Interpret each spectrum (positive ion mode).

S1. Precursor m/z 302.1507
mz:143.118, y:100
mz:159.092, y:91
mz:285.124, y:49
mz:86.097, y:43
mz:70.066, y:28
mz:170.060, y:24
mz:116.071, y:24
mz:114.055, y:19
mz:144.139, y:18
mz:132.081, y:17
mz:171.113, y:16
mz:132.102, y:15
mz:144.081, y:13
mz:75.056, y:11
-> [M+H]+ of C16H19N3O3; probably trp-pro, NC(Cc1c[nH]c2ccccc12)C(=O)N1CCCC1C(=O)O or a near isomer. Likely class: Carboxylic acids and derivatives. It comes off at 149 s.
Chance of each structure for C16H19N3O3 [M+H]+: trp-pro, NC(Cc1c[nH]c2ccccc12)C(=O)N1CCCC1C(=O)O (0.80); something else (0.20)
Assigned peaks: m/z 70.066 C4H8N+; m/z 75.056 C2H7N2O+; m/z 86.097 C5H12N+; m/z 114.055 C5H8NO2+ (loss of C11H12N2O); m/z 116.071 C5H10NO2+ (loss of C11H10N2O); m/z 132.081 C9H10N+ (loss of C7H10N2O3); m/z 132.102 C6H14NO2+ (loss of C10H6N2O); m/z 143.118 C7H15N2O+ (loss of C9H5NO2); m/z 144.081 C10H10N+ (loss of C6H10N2O3); m/z 159.092 C10H11N2+ (loss of C6H9NO3); m/z 170.060 C11H8NO+ (loss of C5H12N2O2); m/z 171.113 C8H15N2O2+ (loss of C8H5NO); m/z 285.124 C16H17N2O3+ (loss of NH3)

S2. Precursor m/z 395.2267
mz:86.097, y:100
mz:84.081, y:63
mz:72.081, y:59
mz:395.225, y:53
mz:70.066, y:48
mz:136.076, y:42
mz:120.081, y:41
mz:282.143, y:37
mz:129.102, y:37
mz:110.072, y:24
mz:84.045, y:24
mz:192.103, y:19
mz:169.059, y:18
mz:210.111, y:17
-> By mass alone: 136.076 C8H10NO+, 129.102 C6H13N2O+, 120.081 C8H10N+, 110.072 C5H8N3+, 86.097 C5H12N+, 84.081 C5H10N+, 84.045 C4H6NO+, 72.081 C4H10N+, 70.066 C4H8N+. Possible markers: 136.076 (tyrosine immonium), 120.081 (phenylalanine immonium), 110.072 (histidine immonium). Formula: undetermined. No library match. It comes off at 150 s.

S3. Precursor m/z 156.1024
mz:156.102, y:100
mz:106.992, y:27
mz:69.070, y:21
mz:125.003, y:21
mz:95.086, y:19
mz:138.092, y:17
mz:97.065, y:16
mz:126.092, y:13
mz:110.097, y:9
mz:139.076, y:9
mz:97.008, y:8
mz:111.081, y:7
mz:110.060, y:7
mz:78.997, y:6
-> C8H14NO2+; most likely C8H13NO2 as [M+H]+. No structure assigned. It comes off at 151 s.
Assigned peaks: m/z 69.070 C5H9+ (loss of C3H5NO2); m/z 95.086 C7H11+ (loss of CH3NO2); m/z 97.065 C6H9O+ (loss of C2H5NO); m/z 110.060 C6H8NO+ (loss of C2H6O); m/z 110.097 C7H12N+ (loss of CH2O2); m/z 111.081 C7H11O+ (loss of CH3NO); m/z 126.092 C7H12NO+ (loss of CH2O); m/z 138.092 C8H12NO+ (loss of H2O); m/z 139.076 C8H11O2+ (loss of NH3); m/z 156.102 C8H14NO2+ precursor

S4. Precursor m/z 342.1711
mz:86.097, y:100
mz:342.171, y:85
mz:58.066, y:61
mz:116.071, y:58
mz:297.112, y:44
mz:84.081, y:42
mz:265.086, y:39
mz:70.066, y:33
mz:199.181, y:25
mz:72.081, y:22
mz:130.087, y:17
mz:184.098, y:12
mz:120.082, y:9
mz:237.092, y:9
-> C20H24NO4+; most likely C20H24NO4 as [M]+. No structure assigned. It comes off at 151 s.
Chance of each structure: Magnoflorine, COc1cc2c3c(c1[O-])-c1c(ccc(OC)c1O)CC3[N+](C)(C)CC2 as [M]+ (0.11); COc1cc2c(cc1O)CC1c3c(cc(O)c(OC)c3-2)CC[N+]1(C)C as [M]+ (0.07); CCN1CCc2cc(OC)c(O)c3c2C1Cc1cc(O)c(OC)cc1-3 as [M+H]+ (0.06); COc1ccc2c(c1O)-c1c(OC)c(O)cc3c1C(C2)[N+](C)(C)CC3 as [M]+ (0.05); COc1cc2c3c(c1O)-c1c(ccc(O)c1OC)CC3[N+](C)(C)CC2 as [M]+ (0.04); something else (0.67)
Assigned peaks: m/z 58.066 C3H8N+; m/z 70.066 C4H8N+; m/z 72.081 C4H10N+; m/z 84.081 C5H10N+; m/z 86.097 C5H12N+; m/z 116.071 C5H10NO2+; m/z 120.082 C8H10N+; m/z 130.087 C6H12NO2+; m/z 184.098 C9H14NO3+ (loss of C11H10O); m/z 237.092 C16H13O2+ (loss of C4H11NO2); m/z 265.086 C17H13O3+ (loss of C3H11NO); m/z 297.112 C18H17O4+ (loss of C2H7N); m/z 342.171 C20H24NO4+ precursor

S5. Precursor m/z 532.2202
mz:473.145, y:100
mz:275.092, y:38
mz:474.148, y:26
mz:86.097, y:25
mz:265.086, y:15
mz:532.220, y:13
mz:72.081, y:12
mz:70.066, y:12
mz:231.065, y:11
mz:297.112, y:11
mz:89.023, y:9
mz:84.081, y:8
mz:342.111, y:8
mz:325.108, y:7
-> By mass alone: 89.023 C3H5O3+, 86.097 C5H12N+, 84.081 C5H10N+, 72.081 C4H10N+, 70.066 C4H8N+. Possible markers: 86.097 (leucine or isoleucine immonium). Ranked ion formulas (unconfirmed): C27H34NO10+, score 0.17. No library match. It comes off at 151 s.

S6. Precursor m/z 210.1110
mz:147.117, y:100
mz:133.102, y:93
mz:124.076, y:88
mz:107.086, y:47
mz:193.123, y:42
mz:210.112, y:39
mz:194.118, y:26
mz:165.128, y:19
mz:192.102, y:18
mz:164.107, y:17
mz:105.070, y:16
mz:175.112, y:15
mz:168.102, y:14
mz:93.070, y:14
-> Ion formula C9H17NNaO3+; adduct and structure open. Another ion of the same compound would help confirm this. It comes off at 152 s.

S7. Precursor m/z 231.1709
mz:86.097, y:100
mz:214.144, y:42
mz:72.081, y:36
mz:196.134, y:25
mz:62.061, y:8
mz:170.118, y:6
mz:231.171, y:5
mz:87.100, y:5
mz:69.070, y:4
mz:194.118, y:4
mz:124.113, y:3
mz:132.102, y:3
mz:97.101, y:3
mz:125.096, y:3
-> C11H23N2O3+; most likely C11H22N2O3 as [M+H]+. No structure assigned. Likely class: Carboxylic acids and derivatives. It comes off at 152 s.
Chance of each structure for C11H22N2O3 [M+H]+: Valylleucine, CC(C)CC(NC(=O)C(N)C(C)C)C(=O)O (0.17); ValylIsoleucine, CCC(C)C(NC(=O)C(N)C(C)C)C(=O)O (0.11); something else (0.72)
Assigned peaks: m/z 62.061 C2H8NO+ (loss of C9H15NO2); m/z 69.070 C5H9+ (loss of C6H14N2O3); m/z 72.081 C4H10N+ (loss of C7H13NO3); m/z 86.097 C5H12N+ (loss of C6H11NO3); m/z 170.118 C9H16NO2+ (loss of C2H7NO); m/z 196.134 C11H18NO2+ (loss of H2O + NH3); m/z 214.144 C11H20NO3+ (loss of NH3); m/z 231.171 C11H23N2O3+ precursor

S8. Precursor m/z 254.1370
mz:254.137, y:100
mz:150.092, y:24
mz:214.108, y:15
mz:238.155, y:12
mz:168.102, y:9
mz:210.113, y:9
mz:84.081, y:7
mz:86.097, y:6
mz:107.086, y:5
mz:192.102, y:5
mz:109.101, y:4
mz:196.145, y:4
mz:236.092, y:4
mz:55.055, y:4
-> By mass alone: 109.101 C8H13+, 107.086 C8H11+, 86.097 C5H12N+, 84.081 C5H10N+, 55.055 C4H7+. Possible markers: 86.097 (leucine or isoleucine immonium), 84.081 (lysine or pipecolate immonium). Formula: undetermined. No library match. It comes off at 152 s.

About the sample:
MS platform: maXis II
Study design: A demonstration dataset of food samples (meats, citrus, legumes, lettuces) plus NIST reference samples, analysed by LC-MS for foodomics. The runs cover different foods and no treatment design.
Sample: run type: standard
Title: Foodomics - Workshop Dataset
